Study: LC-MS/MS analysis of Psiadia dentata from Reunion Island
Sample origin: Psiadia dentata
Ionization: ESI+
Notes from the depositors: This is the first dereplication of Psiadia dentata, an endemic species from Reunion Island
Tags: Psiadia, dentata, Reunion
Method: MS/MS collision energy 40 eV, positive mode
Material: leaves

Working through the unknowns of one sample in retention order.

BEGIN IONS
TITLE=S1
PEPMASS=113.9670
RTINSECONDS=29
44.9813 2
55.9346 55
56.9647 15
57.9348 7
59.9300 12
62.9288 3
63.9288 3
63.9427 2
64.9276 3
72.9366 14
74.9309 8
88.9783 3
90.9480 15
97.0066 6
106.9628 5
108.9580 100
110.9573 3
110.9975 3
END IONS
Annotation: Likely inorganic or metal-containing ion. Estimated probability 0.80.

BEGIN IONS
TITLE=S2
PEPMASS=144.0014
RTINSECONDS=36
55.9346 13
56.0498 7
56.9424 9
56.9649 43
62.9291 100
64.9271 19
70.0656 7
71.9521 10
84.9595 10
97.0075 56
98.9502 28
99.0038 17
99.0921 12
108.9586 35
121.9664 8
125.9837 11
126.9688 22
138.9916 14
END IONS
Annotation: Likely inorganic or metal-containing ion. Estimated probability 0.80.

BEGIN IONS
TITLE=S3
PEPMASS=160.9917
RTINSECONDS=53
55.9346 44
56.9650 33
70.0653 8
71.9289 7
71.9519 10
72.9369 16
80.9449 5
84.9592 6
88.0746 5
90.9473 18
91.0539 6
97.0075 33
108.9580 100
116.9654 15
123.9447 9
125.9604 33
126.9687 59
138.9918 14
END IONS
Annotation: Likely inorganic or metal-containing ion. Estimated probability 0.65.

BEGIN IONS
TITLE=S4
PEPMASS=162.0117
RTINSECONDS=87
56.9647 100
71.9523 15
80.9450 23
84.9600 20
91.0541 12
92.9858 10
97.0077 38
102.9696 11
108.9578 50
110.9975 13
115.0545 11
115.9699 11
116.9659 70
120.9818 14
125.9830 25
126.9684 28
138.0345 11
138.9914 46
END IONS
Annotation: Likely inorganic or metal-containing ion. Estimated probability 0.80.

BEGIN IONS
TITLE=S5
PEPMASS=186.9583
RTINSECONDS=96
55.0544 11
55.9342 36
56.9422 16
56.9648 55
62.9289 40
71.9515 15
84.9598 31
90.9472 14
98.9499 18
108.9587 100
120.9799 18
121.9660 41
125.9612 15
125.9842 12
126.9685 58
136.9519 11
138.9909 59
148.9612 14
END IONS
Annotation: Likely inorganic or metal-containing ion. Estimated probability 0.80.

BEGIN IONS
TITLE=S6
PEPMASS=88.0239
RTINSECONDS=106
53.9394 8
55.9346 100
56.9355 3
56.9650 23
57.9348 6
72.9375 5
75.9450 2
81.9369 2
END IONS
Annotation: Likely inorganic or metal-containing ion. Estimated probability 0.80.

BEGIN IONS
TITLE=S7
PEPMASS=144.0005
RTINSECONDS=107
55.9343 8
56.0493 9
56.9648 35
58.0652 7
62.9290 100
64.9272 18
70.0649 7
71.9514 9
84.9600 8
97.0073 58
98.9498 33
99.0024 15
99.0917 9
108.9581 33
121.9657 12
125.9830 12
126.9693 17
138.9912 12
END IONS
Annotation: Likely inorganic or metal-containing ion. Estimated probability 0.80.

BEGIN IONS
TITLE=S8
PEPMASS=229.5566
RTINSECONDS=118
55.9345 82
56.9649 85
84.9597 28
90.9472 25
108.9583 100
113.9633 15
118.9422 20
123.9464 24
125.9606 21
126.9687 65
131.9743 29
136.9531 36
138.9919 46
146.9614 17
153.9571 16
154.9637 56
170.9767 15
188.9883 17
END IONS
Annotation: Likely inorganic or metal-containing ion. Estimated probability 0.65.

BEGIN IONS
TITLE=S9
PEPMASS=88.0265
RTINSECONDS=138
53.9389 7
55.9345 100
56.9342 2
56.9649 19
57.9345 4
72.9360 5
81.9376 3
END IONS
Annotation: Likely inorganic or metal-containing ion. Estimated probability 0.80.

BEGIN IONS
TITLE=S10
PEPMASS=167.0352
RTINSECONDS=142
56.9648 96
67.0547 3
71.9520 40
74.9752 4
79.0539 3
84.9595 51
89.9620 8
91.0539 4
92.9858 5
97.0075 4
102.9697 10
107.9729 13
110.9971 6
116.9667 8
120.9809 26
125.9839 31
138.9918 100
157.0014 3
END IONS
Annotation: Reads as calcium adduct ion (CaC5H12O2Na+). Estimated probability 0.77.

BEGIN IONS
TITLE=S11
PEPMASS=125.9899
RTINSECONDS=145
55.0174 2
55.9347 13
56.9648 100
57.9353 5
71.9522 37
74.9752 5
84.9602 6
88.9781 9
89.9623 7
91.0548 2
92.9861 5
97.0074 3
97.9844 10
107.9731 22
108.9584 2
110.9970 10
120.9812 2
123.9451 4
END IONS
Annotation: Likely inorganic or metal-containing ion. Estimated probability 0.80.

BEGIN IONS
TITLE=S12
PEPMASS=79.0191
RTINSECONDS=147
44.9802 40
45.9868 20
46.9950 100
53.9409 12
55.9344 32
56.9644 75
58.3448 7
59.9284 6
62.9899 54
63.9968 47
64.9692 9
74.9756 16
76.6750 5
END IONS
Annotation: C2H7OS+; most likely C2H6OS as [M+H]+. No structure assigned. Estimated probability 0.72.
Peak formulas, by exact mass: 44.9802 CHS+ loss of CH6O; 46.9950 CH3S+ loss of CH4O; 62.9899 CH3OS+ loss of CH4
Possible structures for C2H6OS [M+H]+ (probability): Dimethyl sulfoxide, C[S+](C)[O-] (0.28); 2-Mercaptoethanol, OCCS (0.20); something else (0.52)

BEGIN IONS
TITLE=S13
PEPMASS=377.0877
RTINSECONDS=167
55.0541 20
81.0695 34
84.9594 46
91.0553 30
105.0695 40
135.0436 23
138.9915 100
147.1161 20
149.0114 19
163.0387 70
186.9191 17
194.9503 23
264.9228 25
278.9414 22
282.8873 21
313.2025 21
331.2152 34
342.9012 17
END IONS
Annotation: Ion formula probably C16H18NaO9+. This ion alone may not settle the call. Much of the strong signal is not assigned to this ion.

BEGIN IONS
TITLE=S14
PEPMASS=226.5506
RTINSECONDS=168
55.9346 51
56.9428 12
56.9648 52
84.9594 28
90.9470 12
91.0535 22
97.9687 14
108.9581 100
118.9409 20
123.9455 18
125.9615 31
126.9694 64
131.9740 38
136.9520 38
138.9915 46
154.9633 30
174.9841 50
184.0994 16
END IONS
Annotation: Likely inorganic or metal-containing ion. Estimated probability 0.80.

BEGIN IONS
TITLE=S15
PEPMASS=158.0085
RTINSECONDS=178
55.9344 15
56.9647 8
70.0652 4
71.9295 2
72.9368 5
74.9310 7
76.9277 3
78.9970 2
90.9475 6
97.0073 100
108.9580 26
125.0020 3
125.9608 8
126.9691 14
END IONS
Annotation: Reads as calcium adduct ion (CaC2H9NO3Na+). Estimated probability 0.53.
